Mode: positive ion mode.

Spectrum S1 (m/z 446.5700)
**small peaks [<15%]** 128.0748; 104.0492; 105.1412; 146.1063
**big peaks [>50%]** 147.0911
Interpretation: Likely siloxane background ion. A better scan would help confirm this. Estimated probability 0.93. Elutes at 11.7 min.

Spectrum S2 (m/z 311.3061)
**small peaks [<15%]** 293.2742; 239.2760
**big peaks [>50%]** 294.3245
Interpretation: Best ion formula, uncertain: C19H39N2O+. A better scan would help confirm this. Some main peaks are unassigned, so the spectrum may be mixed. Elutes at 11.9 min.

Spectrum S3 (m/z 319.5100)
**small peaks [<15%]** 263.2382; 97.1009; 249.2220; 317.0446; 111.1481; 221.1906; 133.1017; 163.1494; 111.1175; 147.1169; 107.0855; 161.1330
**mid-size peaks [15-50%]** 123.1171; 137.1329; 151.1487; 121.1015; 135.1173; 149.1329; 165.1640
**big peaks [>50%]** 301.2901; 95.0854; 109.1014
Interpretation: By mass alone: 111.1175 C8H15+, 109.1014 C8H13+, 107.0855 C8H11+, 97.1009 C7H13+, 95.0854 C7H11+. Elutes at 12.0 min.

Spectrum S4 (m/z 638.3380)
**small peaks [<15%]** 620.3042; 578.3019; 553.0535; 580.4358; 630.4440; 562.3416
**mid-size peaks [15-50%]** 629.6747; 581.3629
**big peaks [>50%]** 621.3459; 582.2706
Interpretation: Best ion formula, uncertain: C33H54NO7P2+. This ion alone may not settle the call. Elutes at 12.1 min.

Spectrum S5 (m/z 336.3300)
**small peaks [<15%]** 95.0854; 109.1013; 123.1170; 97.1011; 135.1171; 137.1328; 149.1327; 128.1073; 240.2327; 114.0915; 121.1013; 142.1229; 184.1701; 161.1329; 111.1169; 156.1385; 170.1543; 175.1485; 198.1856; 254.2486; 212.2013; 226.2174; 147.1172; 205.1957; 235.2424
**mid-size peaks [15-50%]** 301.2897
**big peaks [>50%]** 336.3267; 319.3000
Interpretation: By mass alone: 135.1171 C10H15+, 128.1073 C7H14NO+, 123.1170 C9H15+, 121.1013 C9H13+, 114.0915 C6H12NO+, 111.1169 C8H15+, 109.1013 C8H13+, 97.1011 C7H13+, 95.0854 C7H11+. Elutes at 12.3 min.

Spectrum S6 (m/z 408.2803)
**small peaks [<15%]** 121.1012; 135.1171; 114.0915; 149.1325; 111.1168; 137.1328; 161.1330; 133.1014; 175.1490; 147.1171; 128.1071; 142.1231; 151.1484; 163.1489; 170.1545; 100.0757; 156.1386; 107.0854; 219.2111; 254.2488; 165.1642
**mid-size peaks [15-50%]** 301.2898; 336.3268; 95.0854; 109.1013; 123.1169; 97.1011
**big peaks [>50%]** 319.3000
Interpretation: By mass alone: 170.1545 C10H20NO+, 165.1642 C12H21+, 163.1489 C12H19+, 161.1330 C12H17+, 156.1386 C9H18NO+, 151.1484 C11H19+, 149.1325 C11H17+, 147.1171 C11H15+, 142.1231 C8H16NO+, 137.1328 C10H17+, 135.1171 C10H15+, 133.1014 C10H13+, 128.1071 C7H14NO+, 123.1169 C9H15+, 121.1012 C9H13+, 114.0915 C6H12NO+, 111.1168 C8H15+, 109.1013 C8H13+, 107.0854 C8H11+, 100.0757 C5H10NO+, 97.1011 C7H13+, 95.0854 C7H11+. Elutes at 12.8 min.

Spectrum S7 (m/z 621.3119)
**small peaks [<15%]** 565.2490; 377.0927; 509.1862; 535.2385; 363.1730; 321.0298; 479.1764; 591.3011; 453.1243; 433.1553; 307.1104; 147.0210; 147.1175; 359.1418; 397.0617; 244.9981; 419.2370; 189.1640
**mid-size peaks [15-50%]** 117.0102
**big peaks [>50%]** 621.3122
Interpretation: C33H51O7P2+; most likely C33H50O7P2 as [M+H]+. No structure assigned. A better scan would help confirm this. Estimated probability 0.87. Elutes at 12.8 min.
Annotated peaks: m/z 147.0210 C5H8O3P+ | m/z 147.1175 C11H15+ | m/z 307.1104 C16H20O4P+ | m/z 321.0298 C11H15O7P2+ | m/z 359.1418 C20H24O4P+ | m/z 363.1730 C20H28O4P+ | m/z 377.0927 C15H23O7P2+ | m/z 397.0617 C17H19O7P2+ | m/z 433.1553 C19H31O7P2+ | m/z 453.1243 C21H27O7P2+ | m/z 479.1764 C24H33O6P2+ | m/z 509.1862 C25H35O7P2+ | m/z 535.2385 C28H41O6P2+ | m/z 565.2490 C29H43O7P2+ | m/z 591.3011 C32H49O6P2+ | m/z 621.3122 C33H51O7P2+ precursor
Possible structures for C33H50O7P2 [M+H]+ (probability): CC(C)(C)c1ccc(OP2OCC3(CO2)COP(=O)(Oc2ccc(C(C)(C)C)cc2C(C)(C)C)OC3)c(C(C)(C)C)c1: 29% | CC(C)(C)c1ccc(OP2(=O)OCC3(CO2)COP(=O)(c2ccc(C(C)(C)C)cc2C(C)(C)C)OC3)c(C(C)(C)C)c1 (in silico): 3% | other: 68%

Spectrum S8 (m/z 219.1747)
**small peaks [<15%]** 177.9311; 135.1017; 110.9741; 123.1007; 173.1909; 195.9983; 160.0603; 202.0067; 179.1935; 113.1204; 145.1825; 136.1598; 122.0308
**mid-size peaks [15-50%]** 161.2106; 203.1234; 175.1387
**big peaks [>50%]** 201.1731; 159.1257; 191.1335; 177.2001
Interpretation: Unassigned. Elutes at 13.0 min.

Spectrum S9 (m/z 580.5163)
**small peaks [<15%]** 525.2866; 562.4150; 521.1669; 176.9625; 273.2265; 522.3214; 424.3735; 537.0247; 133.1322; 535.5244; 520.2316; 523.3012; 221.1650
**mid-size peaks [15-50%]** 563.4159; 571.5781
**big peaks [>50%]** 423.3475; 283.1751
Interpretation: Best ion formula, uncertain: C32H70NO7+. A better scan would help confirm this. Some main peaks are unassigned, so the spectrum may be mixed. Elutes at 13.3 min.

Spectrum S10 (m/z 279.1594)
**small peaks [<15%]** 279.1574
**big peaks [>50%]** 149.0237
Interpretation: [M+H]+ of C16H22O4; a weak lead is Dibutyl phthalate, CCCCOC(=O)c1ccccc1C(=O)OCCCC or something close to it. Class: Benzene and substituted derivatives. Estimated probability 0.52. Elutes at 13.3 min.
Annotated peaks: m/z 149.0237 C8H5O3+ | m/z 279.1574 C16H23O4+ precursor
Possible structures for C16H22O4 [M+H]+ (probability): Dibutyl phthalate, CCCCOC(=O)c1ccccc1C(=O)OCCCC: 52% | Diisobutyl phthalate, CC(C)COC(=O)c1ccccc1C(=O)OCC(C)C: 6% | Octyl hydrogen phthalate, CCCCCCCCOC(=O)c1ccccc1C(=O)O: 5% | other: 37%

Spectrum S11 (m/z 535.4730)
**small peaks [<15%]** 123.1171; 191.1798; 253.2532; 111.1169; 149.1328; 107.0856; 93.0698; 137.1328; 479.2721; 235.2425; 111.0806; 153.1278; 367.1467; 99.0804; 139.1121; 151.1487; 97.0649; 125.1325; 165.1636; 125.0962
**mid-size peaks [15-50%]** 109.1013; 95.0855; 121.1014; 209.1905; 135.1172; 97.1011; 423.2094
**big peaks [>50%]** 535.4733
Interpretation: Best ion formula, uncertain: C34H63O4+. Elutes at 13.4 min.
Annotated peaks: m/z 93.0698 C7H9+ | m/z 95.0855 C7H11+ | m/z 97.0649 C6H9O+ | m/z 97.1011 C7H13+ | m/z 99.0804 C6H11O+ | m/z 107.0856 C8H11+ | m/z 109.1013 C8H13+ | m/z 111.0806 C7H11O+ | m/z 111.1169 C8H15+ | m/z 121.1014 C9H13+ | m/z 123.1171 C9H15+ | m/z 135.1172 C10H15+ | m/z 137.1328 C10H17+ | m/z 139.1121 C9H15O+ | m/z 149.1328 C11H17+ | m/z 151.1487 C11H19+ | m/z 153.1278 C10H17O+ | m/z 191.1798 C14H23+ | m/z 209.1905 C14H25O+ | m/z 235.2425 C17H31+ | m/z 253.2532 C17H33O+ | m/z 535.4733 C34H63O4+ precursor

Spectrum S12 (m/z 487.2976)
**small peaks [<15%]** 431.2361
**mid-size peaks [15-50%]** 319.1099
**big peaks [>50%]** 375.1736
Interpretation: Tentatively CC(C)(C)c1cc2c(c(C(C)(C)C)c1)OP(=O)(O)Oc1c(cc(C(C)(C)C)cc1C(C)(C)C)C2 (C29H43O4P, [M+H]+). Estimated probability 0.53. Elutes at 13.5 min.
Annotated peaks: m/z 319.1099 C17H20O4P+ | m/z 375.1736 C21H28O4P+ | m/z 431.2361 C25H36O4P+
Possible structures for C29H43O4P [M+H]+ (probability): CC(C)(C)c1cc2c(c(C(C)(C)C)c1)OP(=O)(O)Oc1c(cc(C(C)(C)C)cc1C(C)(C)C)C2: 53% | CC(C)(C)c1ccc2c(C(C)(C)C)c1Cc1c(C(C)(C)C)ccc(c1C(C)(C)C)OP(=O)(O)O2: 4% | COP1(=O)Oc2c(cc(C(C)(C)C)cc2C(C)(C)C)-c2cc(C(C)(C)C)cc(C(C)(C)C)c2O1: 4% | CC(C)(C)c1cc2c(c(C(C)(C)C)c1)Cc1c(cc(C(C)(C)C)cc1C(C)(C)C)OP(=O)(O)O2: 4% | other: 35%

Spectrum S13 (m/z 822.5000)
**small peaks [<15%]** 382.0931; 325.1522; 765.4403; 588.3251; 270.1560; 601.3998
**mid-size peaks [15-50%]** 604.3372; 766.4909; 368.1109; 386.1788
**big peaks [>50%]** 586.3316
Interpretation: Best ion formula, uncertain: C48H69N3NaO7+. A better scan would help confirm this. Estimated probability 0.50. Elutes at 13.6 min.
Annotated peaks: m/z 325.1522 C17H22N2NaO3+ | m/z 368.1109 C18H19NNaO6+ | m/z 382.0931 C20H16NO7+ | m/z 386.1788 C28H22N2+• | m/z 586.3316 C38H45NNaO3+

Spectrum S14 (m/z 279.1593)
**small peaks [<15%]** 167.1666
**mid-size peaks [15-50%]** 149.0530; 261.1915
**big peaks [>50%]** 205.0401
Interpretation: Best ion formula, uncertain: C16H23O4+. A better scan would help confirm this. Some main peaks are unassigned, so the spectrum may be mixed. Elutes at 13.8 min.

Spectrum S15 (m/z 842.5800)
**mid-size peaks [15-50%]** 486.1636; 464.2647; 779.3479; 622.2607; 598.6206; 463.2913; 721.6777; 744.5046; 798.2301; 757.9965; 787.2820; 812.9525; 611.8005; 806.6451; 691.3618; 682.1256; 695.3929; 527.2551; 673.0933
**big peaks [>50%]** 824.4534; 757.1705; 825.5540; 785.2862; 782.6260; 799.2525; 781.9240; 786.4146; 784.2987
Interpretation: Best ion formula, uncertain: C50H76N5O6+. This ion alone may not settle the call. Elutes at 14.1 min.

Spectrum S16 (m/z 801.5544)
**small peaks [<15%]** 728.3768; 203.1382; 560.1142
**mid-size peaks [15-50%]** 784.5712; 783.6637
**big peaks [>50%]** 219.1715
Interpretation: Tentatively Irganox 3114, CC(C)(C)c1cc(Cn2c(=O)n(Cc3cc(C(C)(C)C)c(O)c(C(C)(C)C)c3)c(=O)n(Cc3cc(C(C)(C)C)c(O)c(C(C)(C)C)c3)c2=O)cc(C(C)(C)C)c1O (C48H69N3O6, [M+NH4]+). Class: Benzene and substituted derivatives. A better scan would help confirm this. Estimated probability 0.62. Elutes at 14.1 min.
Annotated peaks: m/z 219.1715 C10H23N2O3+
Possible structures for C48H69N3O6 [M+NH4]+ (probability): Irganox 3114, CC(C)(C)c1cc(Cn2c(=O)n(Cc3cc(C(C)(C)C)c(O)c(C(C)(C)C)c3)c(=O)n(Cc3cc(C(C)(C)C)c(O)c(C(C)(C)C)c3)c2=O)cc(C(C)(C)C)c1O: 62% | other: 38%

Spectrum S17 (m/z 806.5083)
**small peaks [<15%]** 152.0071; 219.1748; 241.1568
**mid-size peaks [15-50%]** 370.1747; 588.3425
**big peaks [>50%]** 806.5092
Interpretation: [M+Na]+ of C48H69N3O6; a weak lead is CC(C)Cc1cc(Cn2c(=O)n(Cc3cc(CC(C)C)c(O)c(C(C)(C)C)c3)c(=O)n(Cc3cc(CC(C)C)c(O)c(C(C)(C)C)c3)c2=O)cc(C(C)(C)C)c1O or something close to it. Estimated probability 0.51. Elutes at 14.2 min.
Annotated peaks: m/z 152.0071 C3H3N3NaO3+ | m/z 219.1748 C15H23O+ | m/z 241.1568 C15H22NaO+ | m/z 370.1747 C18H25N3NaO4+ | m/z 806.5092 C48H69N3NaO6+ precursor
Possible structures for C48H69N3O6 [M+Na]+ (probability): Irganox 3114, CC(C)(C)c1cc(Cn2c(=O)n(Cc3cc(C(C)(C)C)c(O)c(C(C)(C)C)c3)c(=O)n(Cc3cc(C(C)(C)C)c(O)c(C(C)(C)C)c3)c2=O)cc(C(C)(C)C)c1O: 30% | CC(C)Cc1cc(Cn2c(=O)n(Cc3cc(CC(C)C)c(O)c(C(C)(C)C)c3)c(=O)n(Cc3cc(CC(C)C)c(O)c(C(C)(C)C)c3)c2=O)cc(C(C)(C)C)c1O: 3% | other: 67%

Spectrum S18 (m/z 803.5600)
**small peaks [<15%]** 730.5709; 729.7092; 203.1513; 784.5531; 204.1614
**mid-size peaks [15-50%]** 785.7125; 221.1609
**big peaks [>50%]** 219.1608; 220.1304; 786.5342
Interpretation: Tentatively Irganox 3114, CC(C)(C)c1cc(Cn2c(=O)n(Cc3cc(C(C)(C)C)c(O)c(C(C)(C)C)c3)c(=O)n(Cc3cc(C(C)(C)C)c(O)c(C(C)(C)C)c3)c2=O)cc(C(C)(C)C)c1O (C48H69N3O6, [M+NH4]+). What was isolated is the M+2 isotope of that ion. Estimated probability 0.53. Elutes at 14.3 min.

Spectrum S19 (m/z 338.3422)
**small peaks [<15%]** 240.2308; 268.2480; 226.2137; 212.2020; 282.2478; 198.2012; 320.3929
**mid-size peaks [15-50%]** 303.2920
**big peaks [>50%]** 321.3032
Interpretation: Best ion formula, uncertain: C22H44NO+. Elutes at 14.4 min.

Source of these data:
Organism or sample type: Homo sapiens
Acquired on: LTQ Velos ETD
Sample: method: LC-MS/MS lipidomics, positive mode; material: cerebrospinal fluid; clinical group: reference population, no known metabolic disease
Project: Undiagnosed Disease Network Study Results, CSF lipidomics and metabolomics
